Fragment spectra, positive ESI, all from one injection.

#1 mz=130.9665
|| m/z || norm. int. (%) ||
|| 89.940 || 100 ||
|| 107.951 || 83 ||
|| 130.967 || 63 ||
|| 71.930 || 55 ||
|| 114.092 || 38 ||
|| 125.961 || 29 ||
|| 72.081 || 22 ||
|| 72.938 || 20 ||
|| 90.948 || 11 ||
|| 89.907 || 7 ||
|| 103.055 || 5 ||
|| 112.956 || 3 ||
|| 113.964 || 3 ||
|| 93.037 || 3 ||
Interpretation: Likely inorganic or metal-containing ion. Elutes at 237 s.

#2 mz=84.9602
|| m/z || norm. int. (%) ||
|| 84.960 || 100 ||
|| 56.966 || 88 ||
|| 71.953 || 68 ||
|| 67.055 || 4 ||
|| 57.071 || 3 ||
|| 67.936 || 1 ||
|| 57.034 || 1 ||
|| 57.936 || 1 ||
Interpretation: Likely inorganic or metal-containing ion. A better scan would help confirm this. Elutes at 216 s.

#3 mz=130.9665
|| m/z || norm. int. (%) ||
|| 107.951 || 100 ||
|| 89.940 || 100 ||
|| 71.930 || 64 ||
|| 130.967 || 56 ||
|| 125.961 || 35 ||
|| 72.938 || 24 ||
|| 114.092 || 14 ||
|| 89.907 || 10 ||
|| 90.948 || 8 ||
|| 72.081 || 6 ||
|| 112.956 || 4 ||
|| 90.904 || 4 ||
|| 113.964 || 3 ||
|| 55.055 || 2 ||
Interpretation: Likely inorganic or metal-containing ion. Elutes at 216 s.

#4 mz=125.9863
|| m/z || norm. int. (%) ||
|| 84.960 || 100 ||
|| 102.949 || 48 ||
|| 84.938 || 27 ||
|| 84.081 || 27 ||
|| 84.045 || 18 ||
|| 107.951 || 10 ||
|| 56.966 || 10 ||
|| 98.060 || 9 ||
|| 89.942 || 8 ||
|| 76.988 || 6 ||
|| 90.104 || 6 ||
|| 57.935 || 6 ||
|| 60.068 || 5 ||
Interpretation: Likely inorganic or metal-containing ion. Elutes at 223 s.

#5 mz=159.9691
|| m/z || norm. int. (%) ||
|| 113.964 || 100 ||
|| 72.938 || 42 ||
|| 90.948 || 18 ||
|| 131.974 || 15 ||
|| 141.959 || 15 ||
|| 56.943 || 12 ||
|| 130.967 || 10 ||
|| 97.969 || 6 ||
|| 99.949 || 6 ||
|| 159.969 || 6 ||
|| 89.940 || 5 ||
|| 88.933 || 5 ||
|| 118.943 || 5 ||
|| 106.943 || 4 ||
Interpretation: Likely inorganic or metal-containing ion. Elutes at 215 s.

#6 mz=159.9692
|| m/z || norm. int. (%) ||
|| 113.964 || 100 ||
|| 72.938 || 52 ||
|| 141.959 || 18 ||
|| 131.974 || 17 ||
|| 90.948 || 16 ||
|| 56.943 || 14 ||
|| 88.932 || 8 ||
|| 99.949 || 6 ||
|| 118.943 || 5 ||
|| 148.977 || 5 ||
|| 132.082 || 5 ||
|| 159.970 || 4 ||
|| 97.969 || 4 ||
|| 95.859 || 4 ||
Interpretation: Likely inorganic or metal-containing ion. Elutes at 229 s.

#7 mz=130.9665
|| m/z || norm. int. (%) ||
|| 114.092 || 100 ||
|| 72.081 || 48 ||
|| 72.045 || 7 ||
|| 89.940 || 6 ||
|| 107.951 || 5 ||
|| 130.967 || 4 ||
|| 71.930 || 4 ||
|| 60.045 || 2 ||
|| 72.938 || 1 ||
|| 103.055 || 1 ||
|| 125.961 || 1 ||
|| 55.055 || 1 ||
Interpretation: Likely inorganic or metal-containing ion. A better scan would help confirm this. Elutes at 227 s.

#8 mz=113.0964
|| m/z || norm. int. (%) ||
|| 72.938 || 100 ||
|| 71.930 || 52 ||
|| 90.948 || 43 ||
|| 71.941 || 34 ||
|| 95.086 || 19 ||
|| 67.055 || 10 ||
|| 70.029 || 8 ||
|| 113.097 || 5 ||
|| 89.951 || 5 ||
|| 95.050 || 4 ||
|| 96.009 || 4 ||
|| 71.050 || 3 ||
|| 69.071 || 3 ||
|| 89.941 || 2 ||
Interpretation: Best ion formula, uncertain: C7H13O+. Much of the strong signal is not assigned to this ion. Elutes at 235 s.

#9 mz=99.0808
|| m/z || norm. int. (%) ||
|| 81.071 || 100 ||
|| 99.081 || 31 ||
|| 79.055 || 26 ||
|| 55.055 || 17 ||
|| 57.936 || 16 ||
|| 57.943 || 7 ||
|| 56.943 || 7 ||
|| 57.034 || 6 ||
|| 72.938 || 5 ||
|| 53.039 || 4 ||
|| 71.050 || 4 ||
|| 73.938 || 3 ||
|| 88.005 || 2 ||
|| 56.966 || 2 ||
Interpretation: Likely formula C6H10O ([M+H]+, ion C6H11O+). Elutes at 221 s.
Peak assignments: m/z 53.039 C4H5+ loss of C2H6O; m/z 55.055 C4H7+ loss of C2H4O; m/z 57.034 C3H5O+ loss of C3H6; m/z 81.071 C6H9+ loss of H2O; m/z 99.081 precursor
Possible structures for C6H10O [M+H]+ (probability): Cyclohexanone, O=C1CCCCC1 0.10; other 0.90

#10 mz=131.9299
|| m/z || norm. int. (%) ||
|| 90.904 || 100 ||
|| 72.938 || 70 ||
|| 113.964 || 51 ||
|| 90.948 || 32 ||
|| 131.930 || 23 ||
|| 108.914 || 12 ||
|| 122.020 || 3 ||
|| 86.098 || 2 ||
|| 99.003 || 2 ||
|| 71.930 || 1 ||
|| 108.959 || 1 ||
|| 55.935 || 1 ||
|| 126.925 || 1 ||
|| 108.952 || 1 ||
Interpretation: Likely inorganic or metal-containing ion. Elutes at 216 s.

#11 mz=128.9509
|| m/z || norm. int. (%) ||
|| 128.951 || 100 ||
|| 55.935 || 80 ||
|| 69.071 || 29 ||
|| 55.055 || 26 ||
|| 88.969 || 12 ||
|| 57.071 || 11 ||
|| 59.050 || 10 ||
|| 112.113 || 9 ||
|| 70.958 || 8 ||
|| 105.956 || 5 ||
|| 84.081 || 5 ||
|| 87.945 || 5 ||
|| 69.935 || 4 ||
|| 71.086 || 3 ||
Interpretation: Unassigned. Elutes at 236 s.

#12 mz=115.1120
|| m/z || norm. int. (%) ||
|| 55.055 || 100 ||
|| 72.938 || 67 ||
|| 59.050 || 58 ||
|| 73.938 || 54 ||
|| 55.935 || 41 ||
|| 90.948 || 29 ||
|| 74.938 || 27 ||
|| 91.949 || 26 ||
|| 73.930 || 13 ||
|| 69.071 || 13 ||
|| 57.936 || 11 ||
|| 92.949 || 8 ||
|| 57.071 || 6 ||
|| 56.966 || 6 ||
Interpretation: Likely formula C7H14O ([M+H]+, ion C7H15O+). Much of the strong signal is not assigned to this ion. Elutes at 233 s.

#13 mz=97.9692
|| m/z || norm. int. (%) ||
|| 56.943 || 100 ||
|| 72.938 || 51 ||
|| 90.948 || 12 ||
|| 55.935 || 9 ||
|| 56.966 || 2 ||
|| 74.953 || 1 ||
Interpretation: Likely inorganic or metal-containing ion. Elutes at 215 s.

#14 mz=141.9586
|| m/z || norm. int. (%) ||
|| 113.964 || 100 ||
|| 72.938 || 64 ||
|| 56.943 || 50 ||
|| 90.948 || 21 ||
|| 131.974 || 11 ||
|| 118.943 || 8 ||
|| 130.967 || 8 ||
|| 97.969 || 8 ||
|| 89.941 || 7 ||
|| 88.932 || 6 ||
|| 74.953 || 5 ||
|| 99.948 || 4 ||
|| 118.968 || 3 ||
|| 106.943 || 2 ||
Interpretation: Likely inorganic or metal-containing ion. Elutes at 224 s.

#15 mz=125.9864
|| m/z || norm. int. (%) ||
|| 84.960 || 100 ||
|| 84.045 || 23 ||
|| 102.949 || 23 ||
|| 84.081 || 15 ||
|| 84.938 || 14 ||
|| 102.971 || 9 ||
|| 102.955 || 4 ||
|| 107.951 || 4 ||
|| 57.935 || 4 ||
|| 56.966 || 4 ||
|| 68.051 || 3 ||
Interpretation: Likely inorganic or metal-containing ion. A better scan would help confirm this. Elutes at 234 s.

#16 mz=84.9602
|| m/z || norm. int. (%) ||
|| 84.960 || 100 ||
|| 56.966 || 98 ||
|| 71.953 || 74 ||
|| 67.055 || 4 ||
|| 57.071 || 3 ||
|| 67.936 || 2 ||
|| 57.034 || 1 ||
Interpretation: Likely inorganic or metal-containing ion. A better scan would help confirm this. Elutes at 238 s.

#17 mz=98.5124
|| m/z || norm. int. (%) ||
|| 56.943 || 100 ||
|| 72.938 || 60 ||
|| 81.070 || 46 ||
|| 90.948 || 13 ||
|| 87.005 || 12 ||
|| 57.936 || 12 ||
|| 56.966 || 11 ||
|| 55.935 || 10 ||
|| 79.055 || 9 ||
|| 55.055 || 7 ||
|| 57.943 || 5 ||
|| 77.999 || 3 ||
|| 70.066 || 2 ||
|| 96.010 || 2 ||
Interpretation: No confident match or formula. Elutes at 234 s.

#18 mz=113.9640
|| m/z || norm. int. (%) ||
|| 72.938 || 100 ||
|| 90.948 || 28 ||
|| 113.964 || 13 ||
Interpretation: Likely iron adduct ion: FeC2H4NO+. A better scan would help confirm this. Elutes at 218 s.

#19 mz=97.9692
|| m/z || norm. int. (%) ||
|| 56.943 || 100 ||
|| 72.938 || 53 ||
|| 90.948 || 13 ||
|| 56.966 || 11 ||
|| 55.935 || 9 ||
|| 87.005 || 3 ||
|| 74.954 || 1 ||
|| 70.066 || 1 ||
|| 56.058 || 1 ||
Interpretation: Likely inorganic or metal-containing ion. Elutes at 237 s.

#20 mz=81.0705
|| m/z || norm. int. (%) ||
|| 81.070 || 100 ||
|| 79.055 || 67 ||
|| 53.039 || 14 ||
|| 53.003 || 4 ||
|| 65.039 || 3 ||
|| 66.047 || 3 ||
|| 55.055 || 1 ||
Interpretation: Neutral losses: C2H4 to 53.039. By mass alone: 79.055 C6H7+. Elutes at 229 s.

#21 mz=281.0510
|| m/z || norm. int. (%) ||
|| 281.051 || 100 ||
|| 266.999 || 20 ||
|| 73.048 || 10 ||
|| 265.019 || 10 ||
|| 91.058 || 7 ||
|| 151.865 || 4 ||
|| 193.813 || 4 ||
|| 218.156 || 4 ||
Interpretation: Likely siloxane background ion. Elutes at 230 s.

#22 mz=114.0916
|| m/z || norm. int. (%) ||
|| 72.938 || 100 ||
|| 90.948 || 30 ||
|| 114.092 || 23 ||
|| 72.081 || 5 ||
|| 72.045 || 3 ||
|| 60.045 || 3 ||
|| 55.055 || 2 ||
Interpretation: Best ion formula, uncertain: C6H12NO+. May be an in-source fragment. Much of the strong signal is not assigned to this ion. Elutes at 226 s.

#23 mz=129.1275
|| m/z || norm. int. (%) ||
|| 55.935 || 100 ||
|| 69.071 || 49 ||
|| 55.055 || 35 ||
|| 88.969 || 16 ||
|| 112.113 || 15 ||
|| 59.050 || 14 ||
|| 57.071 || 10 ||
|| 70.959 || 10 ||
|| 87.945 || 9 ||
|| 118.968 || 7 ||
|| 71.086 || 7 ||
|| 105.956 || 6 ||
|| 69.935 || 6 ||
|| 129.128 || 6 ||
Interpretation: Likely formula C8H16O ([M+H]+, ion C8H17O+). Elutes at 234 s.

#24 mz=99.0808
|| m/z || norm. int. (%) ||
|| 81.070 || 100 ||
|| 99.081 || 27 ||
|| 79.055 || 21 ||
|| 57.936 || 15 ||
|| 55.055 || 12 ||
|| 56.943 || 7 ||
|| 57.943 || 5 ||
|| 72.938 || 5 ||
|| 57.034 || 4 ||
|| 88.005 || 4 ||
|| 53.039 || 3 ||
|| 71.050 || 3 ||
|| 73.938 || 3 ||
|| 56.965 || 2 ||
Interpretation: Likely formula C6H10O ([M+H]+, ion C6H11O+). Elutes at 232 s.
Peak assignments: m/z 55.055 C4H7+ loss of C2H4O; m/z 57.034 C3H5O+ loss of C3H6; m/z 81.070 C6H9+ loss of H2O; m/z 99.081 precursor
Possible structures for C6H10O [M+H]+ (probability): Cyclohexanone, O=C1CCCCC1 0.10; other 0.90

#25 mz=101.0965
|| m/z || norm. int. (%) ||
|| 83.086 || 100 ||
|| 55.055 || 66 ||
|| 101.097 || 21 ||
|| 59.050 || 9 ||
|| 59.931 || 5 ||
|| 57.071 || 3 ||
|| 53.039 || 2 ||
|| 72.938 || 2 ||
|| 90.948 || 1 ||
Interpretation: Likely formula C6H12O ([M+H]+, ion C6H13O+). Elutes at 218 s.
Peak assignments: m/z 55.055 C4H7+ loss of C2H6O; m/z 59.050 C3H7O+ loss of C3H6; m/z 83.086 C6H11+ loss of H2O; m/z 101.097 precursor

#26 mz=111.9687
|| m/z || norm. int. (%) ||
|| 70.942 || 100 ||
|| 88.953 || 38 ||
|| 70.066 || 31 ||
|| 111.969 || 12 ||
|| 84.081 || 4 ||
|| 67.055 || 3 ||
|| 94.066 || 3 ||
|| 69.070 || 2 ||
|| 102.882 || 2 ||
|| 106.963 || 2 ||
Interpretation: Likely inorganic or metal-containing ion. Elutes at 218 s.

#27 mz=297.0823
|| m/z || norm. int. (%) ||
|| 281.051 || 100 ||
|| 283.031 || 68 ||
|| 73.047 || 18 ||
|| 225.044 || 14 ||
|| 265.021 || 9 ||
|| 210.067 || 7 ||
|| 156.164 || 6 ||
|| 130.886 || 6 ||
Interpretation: Likely siloxane background ion. Elutes at 229 s.

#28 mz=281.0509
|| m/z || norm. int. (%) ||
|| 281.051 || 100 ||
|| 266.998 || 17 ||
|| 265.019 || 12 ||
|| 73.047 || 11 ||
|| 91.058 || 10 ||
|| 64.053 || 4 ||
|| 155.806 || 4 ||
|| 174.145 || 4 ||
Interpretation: Likely siloxane background ion. Elutes at 219 s.

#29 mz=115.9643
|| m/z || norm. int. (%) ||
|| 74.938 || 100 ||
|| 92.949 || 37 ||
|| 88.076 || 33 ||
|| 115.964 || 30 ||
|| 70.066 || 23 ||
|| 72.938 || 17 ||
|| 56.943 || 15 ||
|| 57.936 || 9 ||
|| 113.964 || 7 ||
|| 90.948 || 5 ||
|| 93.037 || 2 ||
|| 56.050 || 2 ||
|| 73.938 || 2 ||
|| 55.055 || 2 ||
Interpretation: Likely nickel adduct ion: NiC2H4NO+. Elutes at 238 s.

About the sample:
Organism: Caenorhabditis elegans
Acquired on: Q Exactive HF
Sample: material: worm body (endo-metabolome); genotype: glo-1 null mutant; method: MS2 acquisition: top5
Data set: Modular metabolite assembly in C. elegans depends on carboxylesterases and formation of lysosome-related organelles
Keywords: metabolomics, C. elegans, carboxylesterase, biosynthesis, Lysosome related organelles, Gut granules
